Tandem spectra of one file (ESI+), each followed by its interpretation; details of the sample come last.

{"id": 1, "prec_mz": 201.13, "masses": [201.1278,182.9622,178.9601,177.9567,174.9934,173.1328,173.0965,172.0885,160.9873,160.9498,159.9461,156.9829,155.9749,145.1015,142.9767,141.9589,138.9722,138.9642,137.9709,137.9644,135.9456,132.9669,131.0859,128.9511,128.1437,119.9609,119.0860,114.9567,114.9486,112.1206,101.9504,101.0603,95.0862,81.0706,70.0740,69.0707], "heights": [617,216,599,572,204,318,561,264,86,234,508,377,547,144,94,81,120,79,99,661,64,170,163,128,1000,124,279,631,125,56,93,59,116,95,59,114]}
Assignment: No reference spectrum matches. No formula scored well. Fragments with one fitting formula: 128.1437 C8H18N+, 95.0862 C7H11+, 81.0706 C6H9+, 69.0707 C5H9+. Eluted at 4 s.

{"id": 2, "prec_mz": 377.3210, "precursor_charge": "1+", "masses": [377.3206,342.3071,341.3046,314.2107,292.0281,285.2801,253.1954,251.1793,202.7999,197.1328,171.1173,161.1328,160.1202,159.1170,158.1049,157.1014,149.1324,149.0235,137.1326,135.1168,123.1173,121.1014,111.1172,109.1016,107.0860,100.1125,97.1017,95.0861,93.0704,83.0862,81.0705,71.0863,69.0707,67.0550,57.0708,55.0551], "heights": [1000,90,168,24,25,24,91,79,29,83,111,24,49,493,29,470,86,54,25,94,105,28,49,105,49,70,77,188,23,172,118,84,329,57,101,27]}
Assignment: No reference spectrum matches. No formula scored well. Fragments with one fitting formula: 171.1173 C13H15+, 159.1170 C12H15+, 157.1014 C12H13+, 149.1324 C11H17+, 137.1326 C10H17+, 123.1173 C9H15+, 121.1014 C9H13+, 111.1172 C8H15+, 109.1016 C8H13+, 107.0860 C8H11+, 100.1125 C6H14N+, 97.1017 C7H13+, 95.0861 C7H11+, 83.0862 C6H11+, 81.0705 C6H9+, 71.0863 C5H11+, 69.0707 C5H9+, 67.0550 C5H7+, 57.0708 C4H9+, 55.0551 C4H7+. Eluted at 8 s.

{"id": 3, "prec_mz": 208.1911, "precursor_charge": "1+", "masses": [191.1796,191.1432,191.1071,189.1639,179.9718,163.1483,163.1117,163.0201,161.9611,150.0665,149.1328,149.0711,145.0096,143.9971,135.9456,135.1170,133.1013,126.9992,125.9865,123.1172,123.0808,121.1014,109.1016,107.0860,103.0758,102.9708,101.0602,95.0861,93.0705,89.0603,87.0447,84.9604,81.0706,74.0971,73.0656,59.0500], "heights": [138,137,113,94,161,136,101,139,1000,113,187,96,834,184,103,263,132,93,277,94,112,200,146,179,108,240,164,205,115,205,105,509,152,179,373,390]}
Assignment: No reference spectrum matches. No formula scored well. Fragments with one fitting formula: 74.0971 C4H12N+. Eluted at 9 s.

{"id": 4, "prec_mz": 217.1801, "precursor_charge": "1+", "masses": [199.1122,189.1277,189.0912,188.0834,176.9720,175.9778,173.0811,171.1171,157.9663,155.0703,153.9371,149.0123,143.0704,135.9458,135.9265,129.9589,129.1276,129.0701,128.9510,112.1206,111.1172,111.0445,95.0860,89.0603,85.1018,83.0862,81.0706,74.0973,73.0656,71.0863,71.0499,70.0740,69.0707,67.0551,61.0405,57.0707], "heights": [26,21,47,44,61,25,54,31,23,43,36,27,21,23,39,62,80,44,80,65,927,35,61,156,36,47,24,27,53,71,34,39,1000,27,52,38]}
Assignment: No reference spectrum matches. No formula scored well. Fragments with one fitting formula: 111.1172 C8H15+, 89.0603 C4H9O2+, 73.0656 C4H9O+, 71.0863 C5H11+, 69.0707 C5H9+. Often a marker: 89.0603 (polyethylene glycol unit); isomers are possible. Eluted at 36 s.

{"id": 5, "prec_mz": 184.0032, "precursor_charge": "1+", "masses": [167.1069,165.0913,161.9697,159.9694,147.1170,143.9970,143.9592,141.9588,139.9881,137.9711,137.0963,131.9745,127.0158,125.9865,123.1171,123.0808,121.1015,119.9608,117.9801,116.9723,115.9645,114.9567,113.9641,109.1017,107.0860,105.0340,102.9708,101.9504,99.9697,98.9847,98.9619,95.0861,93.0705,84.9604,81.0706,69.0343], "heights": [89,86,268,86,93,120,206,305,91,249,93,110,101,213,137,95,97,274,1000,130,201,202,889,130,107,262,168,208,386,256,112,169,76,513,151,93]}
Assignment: Likely inorganic or metal-containing ion. Eluted at 77 s.

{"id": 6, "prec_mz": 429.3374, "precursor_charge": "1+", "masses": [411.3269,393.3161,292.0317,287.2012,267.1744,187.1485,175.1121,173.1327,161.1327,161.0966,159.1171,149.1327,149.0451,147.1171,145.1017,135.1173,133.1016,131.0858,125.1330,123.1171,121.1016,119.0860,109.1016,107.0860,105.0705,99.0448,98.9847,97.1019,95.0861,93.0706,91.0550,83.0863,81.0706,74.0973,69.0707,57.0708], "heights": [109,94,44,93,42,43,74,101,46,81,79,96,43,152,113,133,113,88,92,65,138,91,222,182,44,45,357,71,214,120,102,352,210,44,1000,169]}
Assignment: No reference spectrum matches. No formula scored well. Fragments with one fitting formula: 159.1171 C12H15+, 149.1327 C11H17+, 147.1171 C11H15+, 145.1017 C11H13+, 133.1016 C10H13+, 131.0858 C10H11+, 125.1330 C9H17+, 123.1171 C9H15+, 121.1016 C9H13+, 119.0860 C9H11+, 109.1016 C8H13+, 107.0860 C8H11+, 97.1019 C7H13+, 95.0861 C7H11+, 93.0706 C7H9+, 91.0550 C7H7+, 83.0863 C6H11+, 81.0706 C6H9+, 69.0707 C5H9+, 57.0708 C4H9+. Eluted at 94 s.

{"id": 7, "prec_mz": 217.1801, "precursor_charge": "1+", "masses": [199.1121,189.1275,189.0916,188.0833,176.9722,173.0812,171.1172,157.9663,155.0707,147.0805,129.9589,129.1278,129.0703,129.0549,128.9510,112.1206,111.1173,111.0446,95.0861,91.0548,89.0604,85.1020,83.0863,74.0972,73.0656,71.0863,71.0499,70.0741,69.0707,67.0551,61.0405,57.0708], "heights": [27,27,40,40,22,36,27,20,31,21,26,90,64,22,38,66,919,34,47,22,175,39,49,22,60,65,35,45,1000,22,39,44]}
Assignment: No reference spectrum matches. No formula scored well. Fragments with one fitting formula: 129.1278 C8H17O+, 111.1173 C8H15+, 89.0604 C4H9O2+, 73.0656 C4H9O+, 71.0863 C5H11+, 69.0707 C5H9+. Often a marker: 89.0604 (polyethylene glycol unit); isomers are possible. Eluted at 118 s.

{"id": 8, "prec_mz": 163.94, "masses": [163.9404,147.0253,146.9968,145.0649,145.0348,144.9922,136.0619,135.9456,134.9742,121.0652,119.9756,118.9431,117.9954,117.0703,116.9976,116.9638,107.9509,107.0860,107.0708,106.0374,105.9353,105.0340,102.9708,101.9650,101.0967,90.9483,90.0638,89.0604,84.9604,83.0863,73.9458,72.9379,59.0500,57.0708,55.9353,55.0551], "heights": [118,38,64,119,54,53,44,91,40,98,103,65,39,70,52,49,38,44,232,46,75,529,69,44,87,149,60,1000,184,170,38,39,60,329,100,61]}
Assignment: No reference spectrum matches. No formula scored well. Eluted at 156 s.

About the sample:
Organism or sample type: Aspergillus aculeatus
MS platform: Q Exactive
Study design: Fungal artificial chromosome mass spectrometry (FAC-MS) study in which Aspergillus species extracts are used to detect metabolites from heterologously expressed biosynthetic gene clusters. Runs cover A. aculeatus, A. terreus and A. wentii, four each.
Study: FAC-MS A terreus
MassIVE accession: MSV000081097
